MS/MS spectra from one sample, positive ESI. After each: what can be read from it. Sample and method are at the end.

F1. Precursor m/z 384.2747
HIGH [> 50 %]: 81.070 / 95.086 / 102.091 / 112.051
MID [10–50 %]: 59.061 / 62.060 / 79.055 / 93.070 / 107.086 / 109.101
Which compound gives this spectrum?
Ion formula probably C21H38NO5+. Elutes at 4.0 min.
Fragment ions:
109.101 C8H13+
107.086 C8H11+
95.086 C7H11+
93.070 C7H9+
81.070 C6H9+
79.055 C6H7+

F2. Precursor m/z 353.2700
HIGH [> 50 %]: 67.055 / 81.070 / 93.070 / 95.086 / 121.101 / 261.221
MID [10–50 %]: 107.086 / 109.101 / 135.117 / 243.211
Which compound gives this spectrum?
A weak lead: MG 18:3, C21H36O4, [M+H]+. Elutes at 4.0 min.
Fragment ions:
261.221 C18H29O+ loss of C3H8O3
243.211 C18H27+ loss of C3H10O4
135.117 C10H15+
121.101 C9H13+
109.101 C8H13+
107.086 C8H11+
95.086 C7H11+
93.070 C7H9+
81.070 C6H9+
67.055 C5H7+

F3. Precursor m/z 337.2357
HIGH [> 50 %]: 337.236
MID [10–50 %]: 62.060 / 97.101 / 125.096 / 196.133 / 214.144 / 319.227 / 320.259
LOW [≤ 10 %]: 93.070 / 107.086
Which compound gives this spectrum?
Small ions: 125.096 C8H13O+, 107.086 C8H11+, 97.101 C7H13+, 93.070 C7H9+, 62.060 C2H8NO+. Elutes at 4.1 min.

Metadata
Source given for the study: environmental samples
Instrument: Q Exactive
Preparation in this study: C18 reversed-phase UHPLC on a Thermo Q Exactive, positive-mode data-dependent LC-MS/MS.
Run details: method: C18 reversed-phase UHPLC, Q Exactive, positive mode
Title: EMP 500 Metabolomics
